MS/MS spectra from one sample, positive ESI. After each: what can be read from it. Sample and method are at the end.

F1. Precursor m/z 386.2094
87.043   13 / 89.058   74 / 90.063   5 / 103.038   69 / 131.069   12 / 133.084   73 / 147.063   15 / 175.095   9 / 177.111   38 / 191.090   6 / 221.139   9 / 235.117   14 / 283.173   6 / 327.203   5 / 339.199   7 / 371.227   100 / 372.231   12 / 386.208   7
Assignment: Reads as magnesium adduct ion (MgC13H34N2O9+). (p = 0.74). RT = 2.6 min

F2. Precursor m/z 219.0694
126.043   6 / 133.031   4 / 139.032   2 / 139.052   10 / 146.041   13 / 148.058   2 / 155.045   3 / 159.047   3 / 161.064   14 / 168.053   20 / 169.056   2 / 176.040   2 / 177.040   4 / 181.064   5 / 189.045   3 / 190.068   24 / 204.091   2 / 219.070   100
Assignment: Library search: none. No formula scored well. Neutral losses: C2H4O2 to 159.047. RT = 2.6 min

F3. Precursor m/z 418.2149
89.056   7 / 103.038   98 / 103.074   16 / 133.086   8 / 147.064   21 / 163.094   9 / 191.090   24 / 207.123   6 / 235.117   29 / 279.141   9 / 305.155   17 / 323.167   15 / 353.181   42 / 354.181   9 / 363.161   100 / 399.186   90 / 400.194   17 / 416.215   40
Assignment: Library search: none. No formula scored well. Fragments with one fitting formula: 103.038 C4H7O3+. RT = 2.6 min

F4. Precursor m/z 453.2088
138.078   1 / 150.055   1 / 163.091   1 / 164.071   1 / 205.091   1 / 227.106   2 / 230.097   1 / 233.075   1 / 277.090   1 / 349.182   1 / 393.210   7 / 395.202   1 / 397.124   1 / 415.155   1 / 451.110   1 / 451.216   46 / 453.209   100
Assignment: The ion is C18H38KO10+. This ion alone may not settle the call. RT = 2.6 min

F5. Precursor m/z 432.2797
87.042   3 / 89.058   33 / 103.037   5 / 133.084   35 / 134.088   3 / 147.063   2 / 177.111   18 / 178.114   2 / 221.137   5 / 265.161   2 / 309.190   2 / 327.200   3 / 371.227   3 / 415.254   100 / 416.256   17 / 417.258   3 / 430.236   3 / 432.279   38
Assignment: Likely Nonaethylene glycol, OCCOCCOCCOCCOCCOCCOCCOCCOCCO (C18H38O10, [M+NH4]+). (p = 0.87). RT = 2.7 min.
Assigned peaks: 432.279 C18H42NO10+ precursor; 415.254 C18H39O10+ (NH3 lost); 221.137 C10H21O5+; 177.111 C8H17O4+; 133.084 C6H13O3+; 103.037 C4H7O3+; 89.058 C4H9O2+
Candidates for C18H38O10 [M+NH4]+, with the chance of each: 87% Nonaethylene glycol, OCCOCCOCCOCCOCCOCCOCCOCCOCCO; 13% not listed

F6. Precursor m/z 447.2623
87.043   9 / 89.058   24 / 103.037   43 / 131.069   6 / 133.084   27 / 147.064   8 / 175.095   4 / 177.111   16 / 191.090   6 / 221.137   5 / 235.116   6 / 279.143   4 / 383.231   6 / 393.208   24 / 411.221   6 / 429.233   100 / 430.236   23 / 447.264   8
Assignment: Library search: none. No formula scored well. Fragments with one fitting formula: 103.037 C4H7O3+, 89.058 C4H9O2+, 87.043 C4H7O2+. RT = 2.7 min

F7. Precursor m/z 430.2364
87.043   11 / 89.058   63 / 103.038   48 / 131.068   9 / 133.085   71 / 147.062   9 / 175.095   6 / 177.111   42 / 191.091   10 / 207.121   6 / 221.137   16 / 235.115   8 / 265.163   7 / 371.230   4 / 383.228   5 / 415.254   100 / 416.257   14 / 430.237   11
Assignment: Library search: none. No formula scored well. Fragments with one fitting formula: 103.038 C4H7O3+, 89.058 C4H9O2+, 87.043 C4H7O2+. RT = 2.7 min

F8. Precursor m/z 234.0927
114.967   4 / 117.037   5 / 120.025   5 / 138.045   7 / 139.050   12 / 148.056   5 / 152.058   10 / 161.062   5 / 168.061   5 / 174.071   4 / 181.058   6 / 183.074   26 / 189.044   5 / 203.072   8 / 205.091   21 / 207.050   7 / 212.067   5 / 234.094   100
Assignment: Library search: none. No formula scored well. Neutral losses: C2H4O2 to 174.071. RT = 2.7 min

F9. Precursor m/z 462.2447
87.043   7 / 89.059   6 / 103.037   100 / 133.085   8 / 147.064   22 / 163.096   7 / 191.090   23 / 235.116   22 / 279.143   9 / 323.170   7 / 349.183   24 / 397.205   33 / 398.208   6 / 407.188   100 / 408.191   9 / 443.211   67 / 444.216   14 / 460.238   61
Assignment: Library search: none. No formula scored well. Fragments with one fitting formula: 103.037 C4H7O3+, 89.059 C4H9O2+, 87.043 C4H7O2+. RT = 2.7 min

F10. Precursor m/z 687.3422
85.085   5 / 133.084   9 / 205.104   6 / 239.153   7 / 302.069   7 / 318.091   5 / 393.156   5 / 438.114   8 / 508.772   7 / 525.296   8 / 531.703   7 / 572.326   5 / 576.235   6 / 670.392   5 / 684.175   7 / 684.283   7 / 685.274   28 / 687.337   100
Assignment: Tentative composition C28H56NaO17+. A better scan would help confirm this. RT = 2.7 min

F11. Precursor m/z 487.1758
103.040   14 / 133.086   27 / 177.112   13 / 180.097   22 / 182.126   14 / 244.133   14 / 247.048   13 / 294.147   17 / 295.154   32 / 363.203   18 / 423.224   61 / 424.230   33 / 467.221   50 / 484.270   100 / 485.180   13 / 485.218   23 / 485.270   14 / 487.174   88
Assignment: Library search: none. No formula scored well. RT = 2.7 min

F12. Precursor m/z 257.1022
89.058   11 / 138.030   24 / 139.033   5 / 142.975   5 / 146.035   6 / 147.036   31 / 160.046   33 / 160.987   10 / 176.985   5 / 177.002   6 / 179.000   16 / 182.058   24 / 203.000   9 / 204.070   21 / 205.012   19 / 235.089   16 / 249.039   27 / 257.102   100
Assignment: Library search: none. No formula scored well. Fragments with one fitting formula: 89.058 C4H9O2+. RT = 2.7 min

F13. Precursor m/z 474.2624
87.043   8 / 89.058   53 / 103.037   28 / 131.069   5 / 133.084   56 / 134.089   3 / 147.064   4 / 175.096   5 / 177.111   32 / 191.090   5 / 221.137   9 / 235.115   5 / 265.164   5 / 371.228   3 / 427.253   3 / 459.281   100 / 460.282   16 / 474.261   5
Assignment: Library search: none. No formula scored well. Fragments with one fitting formula: 103.037 C4H7O3+, 89.058 C4H9O2+, 87.043 C4H7O2+. RT = 2.8 min

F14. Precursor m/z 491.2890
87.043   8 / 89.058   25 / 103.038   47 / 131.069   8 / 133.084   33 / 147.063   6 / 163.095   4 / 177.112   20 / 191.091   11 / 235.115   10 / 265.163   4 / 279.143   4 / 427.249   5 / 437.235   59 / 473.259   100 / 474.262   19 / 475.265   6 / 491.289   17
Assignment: Tentative composition C28H44O5P+. This spectrum alone may not be enough to confirm it. RT = 2.8 min

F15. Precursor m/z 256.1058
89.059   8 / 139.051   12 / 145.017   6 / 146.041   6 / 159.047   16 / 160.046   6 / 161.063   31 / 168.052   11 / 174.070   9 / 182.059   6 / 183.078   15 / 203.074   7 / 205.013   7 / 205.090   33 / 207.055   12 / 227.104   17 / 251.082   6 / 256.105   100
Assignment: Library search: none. No formula scored well. Fragments with one fitting formula: 89.059 C4H9O2+. RT = 2.8 min

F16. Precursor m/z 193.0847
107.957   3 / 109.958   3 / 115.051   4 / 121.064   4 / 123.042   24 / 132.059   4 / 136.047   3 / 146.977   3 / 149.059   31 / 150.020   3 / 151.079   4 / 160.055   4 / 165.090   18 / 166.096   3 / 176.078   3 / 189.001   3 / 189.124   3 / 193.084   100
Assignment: Ion C11H13O3+, likely [M+H-H2O]+ of C11H14O4; structure open. A better scan would help confirm this. (p = 0.80). RT = 2.8 min.
Assigned peaks: 193.084 C11H13O3+ precursor; 165.090 C10H13O2+ (CO lost); 149.059 C9H9O2+ (C2H4O lost); 123.042 C7H7O2+ (C4H6O lost); 121.064 C8H9O+ (C3H4O2 lost)
Candidates for C11H14O4 [M+H-H2O]+, with the chance of each: 34% O=C(O)CCCCc1cc(O)cc(O)c1; 8% 5-34DiHydroxyPhenylValeric acid, O=C(O)CCCCc1ccc(O)c(O)c1; 3% 4-(2,4-dihydroxyphenyl)pentanoic acid, CC(CCC(=O)O)c1ccc(O)cc1O; 55% not listed

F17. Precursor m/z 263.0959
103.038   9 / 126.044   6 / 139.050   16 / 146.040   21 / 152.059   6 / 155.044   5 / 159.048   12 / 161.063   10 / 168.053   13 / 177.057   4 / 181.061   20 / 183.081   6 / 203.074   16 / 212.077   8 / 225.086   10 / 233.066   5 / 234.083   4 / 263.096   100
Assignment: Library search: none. No formula scored well. Neutral losses: C2H4O2 to 203.074. Fragments with one fitting formula: 103.038 C4H7O3+. RT = 2.8 min

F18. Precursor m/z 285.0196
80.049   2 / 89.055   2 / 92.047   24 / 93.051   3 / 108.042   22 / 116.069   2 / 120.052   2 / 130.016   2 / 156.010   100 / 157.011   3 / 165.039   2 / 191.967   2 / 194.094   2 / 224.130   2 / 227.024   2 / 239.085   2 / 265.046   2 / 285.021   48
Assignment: Likely Sulfachloropyridazine, Nc1ccc(S(=O)(=O)Nc2ccc(Cl)nn2)cc1 (C10H9ClN4O2S, [M+H]+). Likely class: Benzene and substituted derivatives. (p = 0.88). RT = 2.8 min.
Assigned peaks: 285.021 C10H10ClN4O2S+ precursor; 156.010 C6H6NO2S+ (C4H4ClN3 lost)
Candidates for C10H9ClN4O2S [M+H]+, with the chance of each: 88% Sulfachloropyridazine, Nc1ccc(S(=O)(=O)Nc2ccc(Cl)nn2)cc1; 4% Sulfaclozine, Nc1ccc(S(=O)(=O)Nc2cncc(Cl)n2)cc1; 8% not listed

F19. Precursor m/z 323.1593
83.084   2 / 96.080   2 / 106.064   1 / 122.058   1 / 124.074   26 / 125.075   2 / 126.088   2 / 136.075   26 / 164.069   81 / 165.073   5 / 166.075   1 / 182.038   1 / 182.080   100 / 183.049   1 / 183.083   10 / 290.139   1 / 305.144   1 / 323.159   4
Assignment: Tentative composition C16H23N2O5+. (p = 0.51). RT = 2.8 min.
Assigned peaks: 323.159 C16H23N2O5+ precursor; 182.080 C9H12NO3+ (C7H11NO2 lost); 164.069 C9H10NO2+ (C7H13NO3 lost); 136.075 C8H10NO+ (C8H13NO4 lost); 124.074 C7H10NO+ (C9H13NO4 lost)

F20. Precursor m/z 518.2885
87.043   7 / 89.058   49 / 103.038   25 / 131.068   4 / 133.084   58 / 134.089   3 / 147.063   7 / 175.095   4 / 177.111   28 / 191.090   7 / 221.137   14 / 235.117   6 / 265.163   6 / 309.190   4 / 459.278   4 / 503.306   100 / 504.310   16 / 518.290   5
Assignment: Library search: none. No formula scored well. Fragments with one fitting formula: 103.038 C4H7O3+, 89.058 C4H9O2+, 87.043 C4H7O2+. RT = 2.9 min

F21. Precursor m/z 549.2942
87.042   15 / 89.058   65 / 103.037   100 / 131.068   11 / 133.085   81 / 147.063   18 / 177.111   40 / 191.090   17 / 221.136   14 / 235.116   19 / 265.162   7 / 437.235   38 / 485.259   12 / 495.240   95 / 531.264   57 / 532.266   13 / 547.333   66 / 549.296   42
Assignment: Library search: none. No formula scored well. Fragments with one fitting formula: 103.037 C4H7O3+, 89.058 C4H9O2+. RT = 2.9 min

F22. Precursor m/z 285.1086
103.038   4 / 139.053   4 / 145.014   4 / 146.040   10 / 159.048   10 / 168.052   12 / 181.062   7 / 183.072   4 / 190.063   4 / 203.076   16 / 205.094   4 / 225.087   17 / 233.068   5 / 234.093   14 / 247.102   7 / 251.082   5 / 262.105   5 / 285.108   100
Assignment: Tentative composition C15H18NaO4+. A better scan would help confirm this. RT = 2.9 min

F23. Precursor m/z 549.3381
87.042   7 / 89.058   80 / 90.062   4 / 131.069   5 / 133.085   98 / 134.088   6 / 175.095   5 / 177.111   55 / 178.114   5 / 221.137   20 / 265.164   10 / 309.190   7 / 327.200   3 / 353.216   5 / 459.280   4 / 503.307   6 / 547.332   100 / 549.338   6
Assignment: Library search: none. No formula scored well. Fragments with one fitting formula: 89.058 C4H9O2+, 87.042 C4H7O2+. RT = 2.9 min

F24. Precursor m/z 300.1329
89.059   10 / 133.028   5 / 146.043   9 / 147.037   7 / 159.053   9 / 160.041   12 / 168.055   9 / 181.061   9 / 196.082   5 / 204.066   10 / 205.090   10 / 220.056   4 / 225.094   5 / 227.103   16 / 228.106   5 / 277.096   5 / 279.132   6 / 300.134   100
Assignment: Tentative composition C11H19ClN7O+. A better scan would help confirm this. RT = 2.9 min

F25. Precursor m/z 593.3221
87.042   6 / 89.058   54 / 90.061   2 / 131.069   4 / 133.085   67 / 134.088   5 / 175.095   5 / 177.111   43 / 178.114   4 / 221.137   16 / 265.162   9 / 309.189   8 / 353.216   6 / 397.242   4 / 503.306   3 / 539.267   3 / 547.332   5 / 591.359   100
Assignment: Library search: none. No formula scored well. Fragments with one fitting formula: 89.058 C4H9O2+, 87.042 C4H7O2+. RT = 3.0 min

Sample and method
Sample origin: Homo sapiens
Mass spectrometer: maXis impact HD
Material: stool (fecal swab)
Extract: 90% ethanol-water
Method: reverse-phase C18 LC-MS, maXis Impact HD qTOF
Data set: American Gut Phase 1 - Metabolomics
MassIVE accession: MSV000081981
